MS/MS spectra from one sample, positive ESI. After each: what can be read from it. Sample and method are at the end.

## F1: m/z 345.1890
    mz[163.0730]=53 (C6H7N6+ (C7H18O5 lost))
    mz[177.0887]=100 (C7H9N6+ (C6H16O5 lost))
    mz[207.0993]=52
    mz[239.1256]=10 (C9H15N6O2+ (C4H10O3 lost))
    mz[253.1404]=3
    mz[269.1353]=3
    mz[283.1518]=4
Annotation: Tentative composition C13H25N6O5+. This ion alone may not settle the call. Confidence 0.63. Observed at 3.1 min.

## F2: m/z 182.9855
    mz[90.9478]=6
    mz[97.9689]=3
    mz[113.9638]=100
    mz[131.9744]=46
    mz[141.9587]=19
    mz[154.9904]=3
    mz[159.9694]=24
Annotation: Reads as inorganic or metal-containing ion. Confidence 0.80. Observed at 0.3 min.

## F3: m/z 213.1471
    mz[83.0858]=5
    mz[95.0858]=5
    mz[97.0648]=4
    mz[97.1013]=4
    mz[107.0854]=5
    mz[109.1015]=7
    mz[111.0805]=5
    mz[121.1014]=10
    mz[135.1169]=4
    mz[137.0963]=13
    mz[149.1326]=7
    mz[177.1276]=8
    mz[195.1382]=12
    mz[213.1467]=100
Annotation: Fragments with one fitting formula: 149.1326 C11H17+, 137.0963 C9H13O+, 135.1169 C10H15+, 121.1014 C9H13+, 111.0805 C7H11O+, 109.1015 C8H13+, 107.0854 C8H11+, 97.1013 C7H13+, 97.0648 C6H9O+, 95.0858 C7H11+, 83.0858 C6H11+. Observed at 3.3 min.

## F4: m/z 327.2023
    mz[89.0599]=100 (C4H9O2+ from *CCOCCO)
    mz[107.0703]=3
    mz[133.0862]=54 (C6H13O3+ from *CCOCCOCCO)
    mz[177.1134]=13 (C8H17O4+ from *CCOCCOCCOCCO)
    mz[239.1496]=3
    mz[327.2036]=8 (precursor)
Annotation: Likely heptaethylene glycol, OCCOCCOCCOCCOCCOCCOCCO (C14H30O8, [M+H]+). Likely class: Organooxygen compounds. Confidence 0.78. Observed at 2.2 min.
Chance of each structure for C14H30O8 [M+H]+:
- heptaethylene glycol, OCCOCCOCCOCCOCCOCCOCCO, p=78%
- not listed, p=22%

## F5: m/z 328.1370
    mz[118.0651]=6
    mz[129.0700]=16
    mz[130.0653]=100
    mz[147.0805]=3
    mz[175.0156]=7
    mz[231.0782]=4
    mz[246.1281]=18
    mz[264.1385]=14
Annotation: Candidate ion formulas, none certain: C19H22NO2S+ (score 0.67, explains 86%). Top candidate: [M+H]+ of C19H21NO2S. If C19H22NO2S+: fragments: 264.1385 C18H18NO+, 246.1281 C18H16N+, 130.0653 C9H8N+, 129.0700 C10H9+, 118.0651 C8H8N+. Observed at 3.7 min.

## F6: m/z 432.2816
    mz[87.0443]=4 (C4H7O2+)
    mz[89.0600]=100 (C4H9O2+ from *CCOCCO)
    mz[133.0862]=62 (C6H13O3+ from *CCOCCOCCO)
    mz[177.1126]=17 (C8H17O4+ from *CCOCCOCCOCCO)
    mz[221.1391]=3
    mz[267.0863]=2
    mz[331.9861]=2
    mz[396.4124]=3
    mz[415.2545]=23 (C18H39O10+ (NH3 lost))
Annotation: Likely Nonaethylene glycol, OCCOCCOCCOCCOCCOCCOCCOCCOCCO (C18H38O10, [M+NH4]+). Likely class: Organooxygen compounds. Confidence 0.75. Observed at 2.4 min.
Chance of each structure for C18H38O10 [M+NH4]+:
- Nonaethylene glycol, OCCOCCOCCOCCOCCOCCOCCOCCOCCO, p=75%
- not listed, p=25%

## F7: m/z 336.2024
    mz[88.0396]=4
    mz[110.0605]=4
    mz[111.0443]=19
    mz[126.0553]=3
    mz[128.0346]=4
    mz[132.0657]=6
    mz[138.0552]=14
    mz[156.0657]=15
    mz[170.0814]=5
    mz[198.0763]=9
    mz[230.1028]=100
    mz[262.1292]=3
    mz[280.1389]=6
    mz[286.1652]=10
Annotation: Candidate ion formulas, none certain: C15H30NO7+ (score 0.26, explains 76%). Fragments with one fitting formula: 132.0657 C5H10NO3+, 111.0443 C6H7O2+. Observed at 2.7 min.

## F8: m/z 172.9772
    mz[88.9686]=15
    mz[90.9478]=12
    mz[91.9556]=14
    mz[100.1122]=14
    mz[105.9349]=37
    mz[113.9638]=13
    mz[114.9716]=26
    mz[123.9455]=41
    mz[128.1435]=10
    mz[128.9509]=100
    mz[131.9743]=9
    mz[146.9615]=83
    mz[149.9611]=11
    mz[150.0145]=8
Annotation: Reads as inorganic or metal-containing ion. Confidence 0.80. Observed at 0.3 min.

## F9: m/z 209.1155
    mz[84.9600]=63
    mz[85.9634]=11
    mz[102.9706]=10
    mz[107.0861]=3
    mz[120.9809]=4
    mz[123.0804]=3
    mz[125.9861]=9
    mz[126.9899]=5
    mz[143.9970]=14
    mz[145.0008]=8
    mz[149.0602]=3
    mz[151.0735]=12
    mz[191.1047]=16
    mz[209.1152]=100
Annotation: Tentative composition C10H18NaO3+. A better scan would help confirm this. Observed at 2.6 min.

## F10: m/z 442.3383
    mz[99.0806]=3
    mz[101.0963]=5 (C6H13O+)
    mz[115.0756]=8 (C6H11O2+)
    mz[117.0912]=100 (C6H13O2+)
    mz[175.1332]=39 (C9H19O3+)
    mz[233.1755]=14 (C12H25O4+)
    mz[251.1866]=3
    mz[425.3115]=12 (C21H45O8+ (NH3 lost))
Annotation: Likely PPG (7), CC(O)COC(C)COC(C)COC(C)COC(C)COC(C)COC(C)CO (C21H44O8, [M+NH4]+). Likely class: Organooxygen compounds. Confidence 0.76. Observed at 3.5 min.
Chance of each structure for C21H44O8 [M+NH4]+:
- PPG (7), CC(O)COC(C)COC(C)COC(C)COC(C)COC(C)COC(C)CO, p=76%
- CC(O)COCC(C)OCC(C)OCC(C)OCC(C)OCC(C)OCC(C)O, p=4%
- not listed, p=20%

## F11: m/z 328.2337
    mz[89.0599]=69 (C4H9O2+)
    mz[95.8546]=5
    mz[133.0862]=57 (C6H13O3+ (C8H21NO4 lost))
    mz[177.1127]=20 (C8H17O4+ (C6H17NO3 lost))
    mz[244.8114]=5
    mz[283.1755]=100 (C12H27O7+ (C2H7N lost))
    mz[328.2345]=7 (precursor)
Annotation: Ion C14H34NO7+, likely [M+NH4]+ of C14H30O7; structure open. Confidence 0.90. Observed at 2.0 min.
Chance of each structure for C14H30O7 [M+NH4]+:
- CCOCCOCCOCCOCCOCCOCCO, p=49%
- not listed, p=51%

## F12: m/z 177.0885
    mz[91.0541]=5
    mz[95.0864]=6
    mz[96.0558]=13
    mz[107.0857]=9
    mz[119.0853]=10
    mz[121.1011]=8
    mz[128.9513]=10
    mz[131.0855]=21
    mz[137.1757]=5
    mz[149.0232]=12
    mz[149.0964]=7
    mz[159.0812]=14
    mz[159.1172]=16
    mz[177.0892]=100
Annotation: Composition C7H9N6+; not identified further. May be an in-source fragment. Observed at 3.5 min.

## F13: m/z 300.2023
    mz[89.0599]=100 (C4H9O2+)
    mz[133.0860]=54 (C6H13O3+ (C6H17NO4 lost))
    mz[177.1126]=19
    mz[195.1226]=3
    mz[239.1496]=5 (C10H23O6+ (C2H7NO lost))
    mz[283.1755]=46 (C12H27O7+ (NH3 lost))
Annotation: [M+NH4]+ of C12H26O7; best candidate, uncertain: Hexaethylene glycol, OCCOCCOCCOCCOCCOCCO. Likely class: Organooxygen compounds. Confidence 0.67. Observed at 2.0 min.
Chance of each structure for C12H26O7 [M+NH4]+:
- Hexaethylene glycol, OCCOCCOCCOCCOCCOCCO, p=67%
- not listed, p=33%

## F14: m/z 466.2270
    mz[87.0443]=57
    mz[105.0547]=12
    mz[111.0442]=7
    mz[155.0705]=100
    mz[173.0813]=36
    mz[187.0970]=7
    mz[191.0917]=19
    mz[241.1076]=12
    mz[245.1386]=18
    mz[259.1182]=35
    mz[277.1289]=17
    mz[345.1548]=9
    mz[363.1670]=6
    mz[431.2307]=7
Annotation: Candidate ion formulas, none certain: C20H36NO11+ (score 0.30, explains 94%). Fragments with one fitting formula: 155.0705 C8H11O3+, 111.0442 C6H7O2+, 105.0547 C4H9O3+, 87.0443 C4H7O2+. Observed at 3.6 min.

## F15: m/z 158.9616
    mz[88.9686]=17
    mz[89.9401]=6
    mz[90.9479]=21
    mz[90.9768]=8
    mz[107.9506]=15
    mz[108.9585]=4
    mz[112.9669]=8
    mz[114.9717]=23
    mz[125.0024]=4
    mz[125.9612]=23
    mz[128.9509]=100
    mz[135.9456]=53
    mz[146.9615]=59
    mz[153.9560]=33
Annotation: Reads as inorganic or metal-containing ion. Confidence 0.80. Observed at 0.5 min.

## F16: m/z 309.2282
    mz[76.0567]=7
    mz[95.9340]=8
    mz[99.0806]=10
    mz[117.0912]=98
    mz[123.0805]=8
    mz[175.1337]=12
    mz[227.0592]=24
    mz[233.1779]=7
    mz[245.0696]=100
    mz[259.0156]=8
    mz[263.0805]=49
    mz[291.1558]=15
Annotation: Ion C15H33O6+, likely [M+H]+ of C15H32O6; structure open. Observed at 3.0 min.

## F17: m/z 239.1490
    mz[89.0599]=100 (C4H9O2+ from *CCOCCO)
    mz[90.9767]=4
    mz[105.0334]=3
    mz[107.0702]=2
    mz[123.1170]=3
    mz[133.0860]=38 (C6H13O3+ from *CCOCCOCCO)
    mz[140.1435]=3
    mz[151.0968]=4
    mz[163.0758]=3
    mz[166.1231]=8
    mz[177.1119]=4
    mz[195.1227]=2
    mz[222.1858]=4
    mz[239.1489]=8 (precursor)
Annotation: Likely pentaethylene glycol, OCCOCCOCCOCCOCCO (C10H22O6, [M+H]+). Confidence 0.82. Observed at 1.2 min.
Chance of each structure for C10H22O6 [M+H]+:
- pentaethylene glycol, OCCOCCOCCOCCOCCO, p=82%
- not listed, p=18%

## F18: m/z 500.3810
    mz[97.0650]=2
    mz[99.0807]=5 (C6H11O+)
    mz[101.0965]=2
    mz[115.0757]=10 (C6H11O2+)
    mz[117.0912]=100 (C6H13O2+)
    mz[175.1331]=41 (C9H19O3+)
    mz[220.0590]=2
    mz[233.1755]=14 (C12H25O4+)
    mz[251.1856]=4
    mz[291.2169]=4
    mz[309.2282]=4
    mz[387.4335]=2
    mz[483.3532]=8 (C24H51O9+ (NH3 lost))
Annotation: Likely PPG (8), CC(O)COC(C)COC(C)COC(C)COC(C)COC(C)COC(C)COC(C)CO (C24H50O9, [M+NH4]+). Likely class: Organooxygen compounds. Confidence 0.77. Observed at 3.7 min.
Chance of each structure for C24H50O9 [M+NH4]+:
- PPG (8), CC(O)COC(C)COC(C)COC(C)COC(C)COC(C)COC(C)COC(C)CO, p=77%
- OCCCOCCCOCCCOCCCOCCCOCCCOCCCOCCCO, p=5%
- CC(O)COC(C)COC(C)COC(C)COCC(C)OCC(C)OCC(C)OCC(C)O, p=4%
- not listed, p=14%

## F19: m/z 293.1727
    mz[95.9455]=1
    mz[101.0596]=6 (C5H9O2+ (C10H17NaO2 lost))
    mz[123.0812]=1 (C8H11O+ (C7H15NaO3 lost))
    mz[125.0044]=1
    mz[229.0746]=5
    mz[247.0851]=2
    mz[275.1623]=11 (C15H24NaO3+ (H2O lost))
    mz[293.1723]=100 (precursor)
Annotation: Tentative composition C15H26NaO4+. A better scan would help confirm this. Confidence 0.70. Observed at 3.1 min.

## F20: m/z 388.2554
    mz[87.0443]=4
    mz[89.0599]=100 (C4H9O2+ from *CCOCCO)
    mz[133.0862]=71 (C6H13O3+ from *CCOCCOCCO)
    mz[177.1125]=20 (C8H17O4+ from *CCOCCOCCOCCO)
    mz[221.1391]=3
    mz[283.1761]=3
    mz[371.2288]=28 (C16H35O9+ (NH3 lost))
Annotation: Likely Octaethylene glycol, OCCOCCOCCOCCOCCOCCOCCOCCO (C16H34O9, [M+NH4]+). Likely class: Organooxygen compounds. Confidence 0.78. Observed at 2.3 min.
Chance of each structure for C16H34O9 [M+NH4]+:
- Octaethylene glycol, OCCOCCOCCOCCOCCOCCOCCOCCO, p=78%
- not listed, p=22%

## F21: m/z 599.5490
    mz[140.1437]=30 (C9H18N+)
    mz[181.1418]=2
    mz[212.8175]=3
    mz[348.2888]=8 (C18H34N7+)
    mz[460.4099]=13
    mz[486.4305]=5 (C28H52N7+ (C7H15N lost))
    mz[487.4224]=8 (C27H51N8+ (C8H16 lost))
    mz[599.5494]=100 (precursor)
Annotation: Ion C35H67N8+, likely [M+H]+ of C35H66N8; structure open. Likely class: Organonitrogen compounds. Confidence 0.88. Observed at 3.5 min.
Chance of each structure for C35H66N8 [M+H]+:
- CC(C)(C)CC(C)(C)Nc1nc2nc(n1)N(C1CC(C)(C)NC(C)(C)C1)CCCCCCN2C1CC(C)(C)NC(C)(C)C1, p=25%
- Cc1nc(NC2CCCCC2)nc(N(CCCCCCN(C)C2CC(C)(C)NC(C)(C)C2)C2CC(C)(C)NC(C)(C)C2)n1, p=6%
- not listed, p=69%

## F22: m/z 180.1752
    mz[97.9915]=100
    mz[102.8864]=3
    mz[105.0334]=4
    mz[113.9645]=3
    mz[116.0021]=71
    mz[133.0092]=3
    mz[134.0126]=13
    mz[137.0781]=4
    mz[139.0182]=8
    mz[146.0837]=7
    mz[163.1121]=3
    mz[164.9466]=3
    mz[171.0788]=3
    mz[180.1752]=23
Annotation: Composition C12H22N+; not identified further. This ion alone may not settle the call. Much of the strong signal is not assigned to this ion. Observed at 3.6 min.

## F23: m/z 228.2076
    mz[85.0654]=3
    mz[95.0857]=3
    mz[105.0337]=17 (C7H5O+ (C5H21N3 lost))
    mz[109.1014]=3
    mz[113.0594]=4
    mz[128.9516]=3
    mz[135.0809]=3
    mz[149.0600]=70
    mz[151.1121]=5
    mz[156.1386]=98 (C9H18NO+ (C3H8N2 lost))
    mz[163.9404]=5
    mz[183.1496]=100 (C10H19N2O+ (C2H7N lost))
    mz[186.9568]=3
    mz[193.1224]=8
Annotation: Tentative composition C12H26N3O+. A better scan would help confirm this. Confidence 0.84. Observed at 3.1 min.

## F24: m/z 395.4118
    mz[140.1436]=65 (C9H18N+ from *C1CC(C)(C)NC(C)(C)C1)
    mz[239.2493]=3 (C15H31N2+ from *CCCCCCNC1CC(C)(C)NC(C)(C)C1)
    mz[256.2741]=2
    mz[274.0612]=2
    mz[282.2908]=12 (C17H36N3+ (C7H15N lost))
    mz[358.4394]=1
    mz[395.4114]=100 (precursor)
Annotation: Likely HALS: 61260-55-7, CC1(C)CC(NCCCCCCNC2CC(C)(C)NC(C)(C)C2)CC(C)(C)N1 (C24H50N4, [M+H]+). Confidence 0.74. Observed at 2.5 min.
Chance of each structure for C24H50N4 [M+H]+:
- HALS: 61260-55-7, CC1(C)CC(NCCCCCCNC2CC(C)(C)NC(C)(C)C2)CC(C)(C)N1, p=74%
- CC1NC(C)(C)CC(NCCCCCCNC2CC(C)(C)NC(C)C2C)C1C, p=5%
- not listed, p=21%

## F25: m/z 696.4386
    mz[87.0444]=13 (C4H7O2+)
    mz[89.0600]=100 (C4H9O2+ from *CCOCCO)
    mz[117.0908]=3
    mz[131.0708]=5 (C6H11O3+)
    mz[133.0861]=67 (C6H13O3+ from *CCOCCOCCO)
    mz[175.0961]=3
    mz[177.1125]=15 (C8H17O4+ from *CCOCCOCCOCCO)
    mz[221.1396]=2
    mz[283.1778]=2
    mz[481.4507]=2
    mz[606.2610]=2
    mz[679.4106]=4
Annotation: Likely HO-PEG15-OH, OCCOCCOCCOCCOCCOCCOCCOCCOCCOCCOCCOCCOCCOCCOCCO (C30H62O16, [M+NH4]+). Confidence 0.89. Observed at 2.8 min.
Chance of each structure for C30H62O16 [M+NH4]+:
- HO-PEG15-OH, OCCOCCOCCOCCOCCOCCOCCOCCOCCOCCOCCOCCOCCOCCOCCO, p=89%
- not listed, p=11%

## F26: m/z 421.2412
    mz[177.0886]=100 (C7H9N6+)
    mz[207.0992]=83 (C8H11N6O+)
    mz[253.1416]=5
    mz[283.1516]=34 (C10H23N2O7+ (C6H10N4 lost))
    mz[301.1622]=7 (C11H21N6O4+ (C5H12O3 lost))
    mz[329.1941]=5 (C13H25N6O4+ (C3H8O3 lost))
Annotation: Likely COCOCN(COC)c1nc(N(COC)COC)nc(N(COC)COC)n1 (C16H32N6O7, [M+H]+). Likely class: Organonitrogen compounds. Confidence 0.76. Observed at 3.6 min.
Chance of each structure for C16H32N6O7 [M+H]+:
- COCOCN(COC)c1nc(N(COC)COC)nc(N(COC)COC)n1, p=76%
- not listed, p=24%

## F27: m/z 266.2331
    mz[97.1013]=7 (C7H13+ (C6H19NO4 lost))
    mz[99.0806]=3
    mz[101.0963]=7 (C6H13O+ (C7H19NO3 lost))
    mz[115.1119]=100 (C7H15O+ (C6H17NO3 lost))
    mz[117.0912]=52 (C6H13O2+ (C7H19NO2 lost))
    mz[135.1014]=2
    mz[173.1539]=96 (C10H21O2+ (C3H11NO2 lost))
    mz[175.1333]=4
    mz[249.2065]=66 (C13H29O4+ (NH3 lost))
Annotation: [M+NH4]+ of C13H28O4; best candidate, uncertain: Tri(propylene glycol) butyl ether, CCCCOCC(C)OCC(C)OCC(C)O. Likely class: Organooxygen compounds. Confidence 0.58. Observed at 3.8 min.
Chance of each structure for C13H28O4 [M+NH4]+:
- Tri(propylene glycol) butyl ether, CCCCOCC(C)OCC(C)OCC(C)O, p=58%
- 3-[3-(3-butoxypropoxy)propoxy]propan-1-ol, CCCCOCCCOCCCOCCCO, p=8%
- not listed, p=34%

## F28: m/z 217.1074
    mz[80.9481]=3
    mz[83.0494]=13 (C5H7O+ (C5H10O4 lost))
    mz[83.0855]=2
    mz[85.0648]=3
    mz[89.0600]=11 (C4H9O2+ (C6H8O3 lost))
    mz[101.0599]=12 (C5H9O2+ (C5H8O3 lost))
    mz[111.0443]=61 (C6H7O2+ (C4H10O3 lost))
    mz[113.0599]=2
    mz[127.0757]=5 (C7H11O2+ (C3H6O3 lost))
    mz[129.0548]=16 (C6H9O3+ (C4H8O2 lost))
    mz[155.0705]=96 (C8H11O3+ (C2H6O2 lost))
    mz[173.0811]=100 (C8H13O4+ (C2H4O lost))
    mz[199.0975]=12 (C10H15O4+ (H2O lost))
    mz[217.1073]=76 (precursor)
Annotation: [M+H]+ of C10H16O5; best candidate, uncertain: Lactone G (AA-DEG), O=C1CCCCC(=O)OCCOCCO1. Confidence 0.62. Observed at 2.7 min.
Chance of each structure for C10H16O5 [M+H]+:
- Lactone G (AA-DEG), O=C1CCCCC(=O)OCCOCCO1, p=62%
- not listed, p=38%

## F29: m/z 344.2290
    mz[89.0599]=100 (C4H9O2+ from *CCOCCO)
    mz[133.0861]=69 (C6H13O3+ from *CCOCCOCCO)
    mz[177.1124]=15 (C8H17O4+ from *CCOCCOCCOCCO)
    mz[239.1493]=3
    mz[283.1761]=3
    mz[327.2020]=33 (C14H31O8+ (NH3 lost))
Annotation: Likely heptaethylene glycol, OCCOCCOCCOCCOCCOCCOCCO (C14H30O8, [M+NH4]+). Likely class: Organooxygen compounds. Confidence 0.79. Observed at 2.2 min.
Chance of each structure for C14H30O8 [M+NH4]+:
- heptaethylene glycol, OCCOCCOCCOCCOCCOCCOCCO, p=79%
- not listed, p=21%

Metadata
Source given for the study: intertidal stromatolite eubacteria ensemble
Instrument: Q Exactive
Preparation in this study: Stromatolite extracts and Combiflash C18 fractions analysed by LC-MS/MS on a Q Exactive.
Setting: intertidal pool
Data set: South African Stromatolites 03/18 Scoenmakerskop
